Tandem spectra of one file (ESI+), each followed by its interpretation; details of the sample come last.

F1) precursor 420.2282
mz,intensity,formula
55.0548,6,C4H7+
81.0338,7,C5H5O+
83.0858,9,C6H11+
126.0918,9,C7H12NO+
180.1024,8,C10H14NO2+
295.1441,100,C18H19N2O2+ (C7H11NO lost)
296.1473,24,
420.2278,12,C25H30N3O3+ precursor
-> Best ion formula, uncertain: C25H30N3O3+. Elutes at 201 s.

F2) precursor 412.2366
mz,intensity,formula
67.0545,28,C5H7+
71.0858,24,C5H11+
81.0700,54,C6H9+
83.0857,18,C6H11+
93.0699,18,C7H9+
95.0855,58,C7H11+
97.1012,36,C7H13+
98.0965,16,
99.0804,26,C6H11O+
105.0699,14,C8H9+
107.0856,16,C8H11+
109.1013,28,C8H13+
121.1014,17,C9H13+
123.1170,18,C9H15+
125.0963,43,C8H13O+
133.1014,15,C10H13+
147.1171,16,C11H15+
151.1117,21,C10H15O+
161.1326,19,C12H17+
171.1014,27,C9H15O3+
173.1326,15,C13H17+
179.1433,18,C12H19O+
189.1125,55,C9H17O4+
277.2161,96,
278.2195,19,
279.2318,100,
280.2351,26,
295.2264,26,
-> C18H38NO7S+; most likely C18H34O7S as [M+NH4]+. No structure assigned. Elutes at 206 s.

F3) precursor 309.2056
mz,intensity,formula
67.0546,26,C5H7+
71.0494,21,C4H7O+
81.0700,44,C6H9+
93.0699,29,C7H9+
95.0491,26,C6H7O+
95.0856,33,C7H11+
99.0440,52,C5H7O2+
99.0804,21,C6H11O+
105.0699,20,C8H9+
107.0855,44,C8H11+
109.0649,29,C7H9O+
109.1012,34,C8H13+
111.0803,23,C7H11O+ (C11H18O3 lost)
119.0856,30,C9H11+ (C9H18O4 lost)
121.1013,33,C9H13+ (C9H16O4 lost)
123.0804,41,C8H11O+ (C10H18O3 lost)
125.0963,39,C8H13O+ (C10H16O3 lost)
127.1117,28,C8H15O+ (C10H14O3 lost)
133.1013,20,C10H13+ (C8H16O4 lost)
135.0805,21,C9H11O+ (C9H18O3 lost)
145.1012,23,C11H13+ (C7H16O4 lost)
147.1169,20,C11H15+ (C7H14O4 lost)
149.0960,22,C10H13O+ (C8H16O3 lost)
275.2003,21,
291.1950,31,C18H27O3+ (H2O lost)
292.2271,100,
293.2108,23,
309.2035,29,C18H29O4+ precursor
-> Composition C18H29O4+; not identified further. Elutes at 199 s.

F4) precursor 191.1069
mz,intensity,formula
71.0493,8,C4H7O+ (C8H8O lost)
81.0700,9,C6H9+ (C6H6O2 lost)
83.0491,8,C5H7O+ (C7H8O lost)
91.8890,11,
93.0700,18,C7H9+ (C5H6O2 lost)
105.0700,29,C8H9+ (C4H6O2 lost)
107.0855,18,C8H11+ (C4H4O2 lost)
109.0649,70,C7H9O+ (C5H6O lost)
109.1014,13,C8H13+ (C4H2O2 lost)
110.0088,17,
116.9661,7,
119.0857,16,C9H11+ (C3H4O2 lost)
121.1012,13,C9H13+ (C3H2O2 lost)
128.0195,100,
129.0203,8,
131.0857,17,C10H11+ (C2H4O2 lost)
133.0650,13,C9H9O+ (C3H6O lost)
133.1014,65,C10H13+ (C2H2O2 lost)
135.0806,10,C9H11O+ (C3H4O lost)
135.1171,9,C10H15+ (C2O2 lost)
145.1014,73,C11H13+ (CH2O2 lost)
146.0603,22,
147.1169,18,C11H15+ (CO2 lost)
163.1118,22,C11H15O+ (CO lost)
167.9771,12,
173.0963,18,C12H13O+ (H2O lost)
173.1329,21,
191.1069,62,C12H15O2+ precursor
-> Composition C12H15O2+; not identified further. May be an in-source fragment. Elutes at 197 s.

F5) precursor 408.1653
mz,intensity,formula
271.0963,7,C16H15O4+ (C4H11NO4 lost)
281.0807,9,C17H13O4+ (C3H13NO4 lost)
313.1069,48,C18H17O5+ (C2H9NO3 lost)
314.1102,10,
355.1175,100,C20H19O6+ (2 H2O + NH3 lost)
356.1208,27,
373.1281,18,C20H21O7+ (H2O + NH3 lost)
374.1313,5,
-> Tentatively COc1cc(CCC(=O)O)cc(-c2cc(CCC(=O)O)cc(OC)c2O)c1O (C20H22O8, [M+NH4]+). Likely class: Phenylpropanoic acids. Elutes at 197 s.
Possible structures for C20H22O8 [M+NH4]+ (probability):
- COc1cc(CCC(=O)O)cc(-c2cc(CCC(=O)O)cc(OC)c2O)c1O, p=0.64
- other, p=0.36

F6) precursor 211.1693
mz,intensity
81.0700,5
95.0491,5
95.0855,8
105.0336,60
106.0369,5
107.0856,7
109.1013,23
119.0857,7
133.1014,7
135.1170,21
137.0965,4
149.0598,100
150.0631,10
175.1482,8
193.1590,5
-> C13H23O2+; most likely C13H22O2 as [M+H]+. No structure assigned. Some main peaks are unassigned, so the spectrum may be mixed. Elutes at 206 s.

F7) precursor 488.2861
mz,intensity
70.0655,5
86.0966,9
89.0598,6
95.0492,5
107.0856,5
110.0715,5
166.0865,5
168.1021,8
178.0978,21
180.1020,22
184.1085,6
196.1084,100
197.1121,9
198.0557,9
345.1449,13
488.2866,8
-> By mass alone: 89.0598 C4H9O2+, 86.0966 C5H12N+. No formula scored well. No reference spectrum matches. Elutes at 197 s.

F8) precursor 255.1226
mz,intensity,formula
105.0336,17,C7H5O+ (C6H14O4 lost)
123.0805,5,C8H11O+ (C5H8O4 lost)
141.0914,4,C8H13O2+ (C5H6O3 lost)
149.0598,100,C9H9O2+ (C4H10O3 lost)
150.0631,10,
169.0860,16,C9H13O3+ (C4H6O2 lost)
-> Tentatively 2-[2-(2-hydroxyethoxy)ethoxy]ethyl benzoate, O=C(OCCOCCOCCO)c1ccccc1 (C13H18O5, [M+H]+). Likely class: Benzene and substituted derivatives. Elutes at 199 s.
Possible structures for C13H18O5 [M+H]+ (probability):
- 2-[2-(2-hydroxyethoxy)ethoxy]ethyl benzoate, O=C(OCCOCCOCCO)c1ccccc1, p=0.61
- other, p=0.39

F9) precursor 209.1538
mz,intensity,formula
93.0699,5,C7H9+ (C6H12O2 lost)
99.0441,12,C5H7O2+ (C8H14 lost)
99.0805,11,C6H11O+ (C7H10O lost)
105.0336,52,C7H5O+ (C6H16O lost)
107.0856,5,C8H11+ (C5H10O2 lost)
109.0649,6,C7H9O+ (C6H12O lost)
109.1013,11,C8H13+ (C5H8O2 lost)
133.1014,6,C10H13+ (C3H8O2 lost)
149.0598,100,
151.1118,4,C10H15O+ (C3H6O lost)
153.0911,8,C9H13O2+ (C4H8 lost)
165.1275,26,C11H17O+ (C2H4O lost)
209.1538,14,C13H21O2+ precursor
-> C13H21O2+; most likely C13H20O2 as [M+H]+. No structure assigned. Elutes at 200 s.

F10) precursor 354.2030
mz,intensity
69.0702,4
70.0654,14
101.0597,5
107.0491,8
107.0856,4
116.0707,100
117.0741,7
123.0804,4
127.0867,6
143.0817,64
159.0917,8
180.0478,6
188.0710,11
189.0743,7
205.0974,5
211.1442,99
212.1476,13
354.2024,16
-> By mass alone: 159.0917 C10H11N2+, 143.0817 C6H11N2O2+, 127.0867 C6H11N2O+, 116.0707 C5H10NO2+, 107.0491 C7H7O+, 70.0654 C4H8N+. Ranked ion formulas (unconfirmed): C17H28N3O5+ (85% of fragment height). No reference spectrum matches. Elutes at 208 s.

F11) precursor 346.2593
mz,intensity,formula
59.0496,45,C3H7O+
60.0448,100,
71.0494,26,C4H7O+
81.0336,27,C5H5O+
81.0700,37,C6H9+
95.0492,25,C6H7O+
95.0855,28,C7H11+
97.0648,26,C6H9O+
99.0441,45,C5H7O2+
99.0805,27,C6H11O+
105.0700,26,C8H9+
107.0856,58,C8H11+
109.1014,30,C8H13+
119.0857,28,C9H11+
121.1014,32,C9H13+
123.0804,32,C8H11O+
125.0963,68,C8H13O+
127.1120,25,C8H15O+
143.1068,32,C8H15O2+
149.0961,31,C10H13O+ (C8H23NO4 lost)
155.1068,39,C9H15O2+ (C9H21NO3 lost)
189.1275,29,C13H17O+ (C5H19NO4 lost)
211.1330,30,
211.1696,31,C13H23O2+ (C5H13NO3 lost)
275.2005,69,C18H27O2+ (H9NO3 lost)
293.2112,76,C18H29O3+ (2 H2O + NH3 lost)
295.0962,37,
311.2220,34,C18H31O4+ (H2O + NH3 lost)
-> Best ion formula, uncertain: C18H36NO5+. Elutes at 195 s.

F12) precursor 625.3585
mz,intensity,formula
55.0547,16,C4H7+
79.0544,8,C6H7+
81.0337,19,C5H5O+
83.0493,9,C5H7O+
87.0442,13,C4H7O2+
89.0597,53,
91.8893,8,
95.0492,7,C6H7O+
126.0916,14,C7H12NO+
133.0861,38,
174.0553,9,C10H8NO2+
180.1021,55,C10H14NO2+
184.0737,9,
231.1126,13,C13H15N2O2+
285.1593,8,C17H21N2O2+
289.1543,11,C16H21N2O3+
301.1545,46,C17H21N2O3+
302.1578,12,
303.1695,8,C17H23N2O3+
329.1494,14,C18H21N2O4+
343.1651,42,C19H23N2O4+
344.1728,100,C19H24N2O4+•
345.1768,22,
468.2496,78,C26H34N3O5+ (C8H15NO2 lost)
469.2528,20,
593.3337,24,C33H45N4O6+ (CH4O lost)
594.3369,11,
599.0305,7,
-> Best ion formula, uncertain: C34H49N4O7+. This scan alone may not settle the call. Elutes at 202 s.

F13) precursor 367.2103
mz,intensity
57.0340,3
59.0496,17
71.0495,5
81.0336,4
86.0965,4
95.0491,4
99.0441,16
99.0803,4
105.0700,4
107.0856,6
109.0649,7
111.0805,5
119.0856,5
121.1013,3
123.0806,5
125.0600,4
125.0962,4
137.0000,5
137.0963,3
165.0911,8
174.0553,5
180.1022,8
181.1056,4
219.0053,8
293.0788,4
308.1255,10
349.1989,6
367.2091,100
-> Mass differences fit H2O to 349.1989. By mass alone: 137.0963 C9H13O+, 125.0962 C8H13O+, 125.0600 C7H9O2+, 123.0806 C8H11O+, 121.1013 C9H13+, 119.0856 C9H11+, 111.0805 C7H11O+, 109.0649 C7H9O+, 107.0856 C8H11+, 105.0700 C8H9+, 99.0441 C5H7O2+, 95.0491 C6H7O+, 86.0965 C5H12N+, 81.0336 C5H5O+, 71.0495 C4H7O+, 59.0496 C3H7O+, 57.0340 C3H5O+. Possible markers: 86.0965 (leucine or isoleucine immonium). No formula scored well. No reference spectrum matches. Elutes at 207 s.

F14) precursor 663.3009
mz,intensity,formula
79.0544,6,C6H7+
81.0336,8,C5H5O+
86.0965,6,C5H12N+
91.8873,5,
108.0806,6,C7H10N+
120.0812,5,C8H10N+
124.0759,22,C7H10NO+
136.0760,18,C8H10NO+
138.0916,20,C8H12NO+
148.0759,8,C9H10NO+
154.0863,8,C8H12NO2+
166.0863,100,C9H12NO2+
167.0898,7,
180.1019,16,C10H14NO2+
190.0500,7,C10H8NO3+
204.0658,24,C11H10NO3+
273.1233,7,C15H17N2O3+
279.1122,5,C17H15N2O2+
285.1229,13,C16H17N2O3+
289.1545,10,C16H21N2O3+
297.1233,12,C17H17N2O3+
298.1266,5,
309.1227,7,C18H17N2O3+
325.1183,46,C18H17N2O4+
326.1217,7,
337.1182,32,C19H17N2O4+
338.1200,6,
385.1389,7,C20H21N2O6+
-> C35H43N4O9+; most likely C35H42N4O9 as [M+H]+. No structure assigned. Elutes at 204 s.
Possible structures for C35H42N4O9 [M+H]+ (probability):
- COC(=O)C1C(=O)c2c([nH]c(Cc3[nH]c(C=O)c(C)c3CCO)c2C)C1c1[nH]c(CC2NC(=O)C(CCO)=C2C)c(C)c1CCC(=O)O (in silico), p=0.13
- CC(=O)CCc1c(C2c3[nH]c(Cc4[nH]c(C=O)c(C)c4CCO)c(C)c3C(=O)C2C(=O)O)[nH]c(CC2NC(=O)C(C(O)CO)=C2C)c1C, p=0.03
- other, p=0.84

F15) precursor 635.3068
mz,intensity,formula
70.0652,6,C4H8N+
72.0811,7,C4H10N+
73.0285,10,C3H5O2+
81.0336,16,C5H5O+
86.0964,7,C5H12N+
87.0441,18,C4H7O2+
89.0597,100,
95.0493,12,C6H7O+
98.8645,7,
116.0705,7,C5H10NO2+
126.0916,8,C7H12NO+
133.0862,50,
137.0599,7,C8H9O2+
151.0389,11,C8H7O3+
166.0862,11,C9H12NO2+
168.1021,9,C9H14NO2+
177.1124,8,
180.1019,34,C10H14NO2+
181.0494,10,C9H9O4+
222.1885,7,
250.1432,12,C14H20NO3+
265.9795,7,
344.1733,7,
384.1322,10,C20H20N2O6+•
517.0031,8,
542.7958,7,
547.0459,9,
578.8801,8,
-> C34H43N4O8+; most likely C34H42N4O8 as [M+H]+. No structure assigned. Likely class: Tetrapyrroles and derivatives. This scan alone may not settle the call. Elutes at 202 s.

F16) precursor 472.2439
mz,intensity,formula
124.0759,5,C7H10NO+
168.0656,6,C8H10NO3+
180.1021,100,C10H14NO2+
181.1054,11,
303.1702,32,C17H23N2O3+ (C8H11NO3 lost)
304.1736,7,
347.1601,33,C18H23N2O5+ (C7H11NO lost)
348.1635,8,
-> Best ion formula, uncertain: C25H34N3O6+. This scan alone may not settle the call. Elutes at 203 s.

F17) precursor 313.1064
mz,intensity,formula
55.0547,15,C4H7+
81.0700,23,C6H9+
93.0699,14,C7H9+
95.0854,19,C7H11+
99.0440,12,C5H7O2+
107.0492,100,C7H7O+
107.0856,17,C8H11+
109.0648,23,C7H9O+
109.1012,14,
111.0805,14,C7H11O+
121.1013,16,
123.0440,14,C7H7O2+ (C11H10O3 lost)
123.0805,14,C8H11O+ (C10H6O4 lost)
125.0964,15,
126.0916,18,
133.0650,84,C9H9O+ (C9H8O4 lost)
133.1013,14,C10H13+ (C8H4O5 lost)
145.0649,25,C10H9O+ (C8H8O4 lost)
149.0598,20,C9H9O2+ (C9H8O3 lost)
165.0545,14,C9H9O3+ (C9H8O2 lost)
249.0907,33,C17H13O2+ (CH2O2 + H2O lost)
259.0755,16,C18H11O2+ (3 H2O lost)
277.0859,73,C18H13O3+ (2 H2O lost)
278.0893,17,
279.1587,16,
295.0961,99,C18H15O4+ (H2O lost)
296.0992,25,
313.1061,15,C18H17O5+ precursor
-> C18H17O5+; most likely C18H16O5 as [M+H]+. No structure assigned. Elutes at 199 s.

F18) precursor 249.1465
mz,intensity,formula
57.0341,7,C3H5O+ (C10H17NaO2 lost)
59.0496,8,C3H7O+ (C10H15NaO2 lost)
69.0704,8,C5H9+ (C8H13NaO3 lost)
85.0649,8,C5H9O+ (C8H13NaO2 lost)
91.8874,8,
91.8898,10,
93.0702,17,C7H9+ (C6H13NaO3 lost)
95.0492,7,C6H7O+ (C7H15NaO2 lost)
95.0855,8,C7H11+ (C6H11NaO3 lost)
97.0650,8,C6H9O+ (C7H13NaO2 lost)
99.0441,9,C5H7O2+ (C8H15NaO lost)
105.0701,16,C8H9+ (C5H13NaO3 lost)
106.0654,11,
109.0651,9,C7H9O+ (C6H13NaO2 lost)
121.0650,7,C8H9O+ (C5H13NaO2 lost)
121.1015,13,C9H13+ (C4H9NaO3 lost)
123.0808,11,C8H11O+ (C5H11NaO2 lost)
124.0874,10,
125.0908,8,
145.1017,15,C11H13+ (C2H9NaO3 lost)
163.1123,7,C11H15O+ (C2H7NaO2 lost)
167.1068,7,C10H15O2+ (C3H7NaO lost)
175.1123,10,C12H15O+ (CH7NaO2 lost)
191.1072,8,
193.1227,7,C12H17O2+ (CH5NaO lost)
203.1188,8,
231.1386,11,
249.1462,100,C13H22NaO3+ precursor
-> C13H22NaO3+; most likely C13H22O3 as [M+Na]+. No structure assigned. Another ion of the same compound would help confirm this. Elutes at 201 s.

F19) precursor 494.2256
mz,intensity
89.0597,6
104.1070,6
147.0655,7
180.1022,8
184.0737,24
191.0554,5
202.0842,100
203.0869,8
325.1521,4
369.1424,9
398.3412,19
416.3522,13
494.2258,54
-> By mass alone: 104.1070 C5H14NO+, 89.0597 C4H9O2+. No formula scored well. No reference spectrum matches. Elutes at 205 s.

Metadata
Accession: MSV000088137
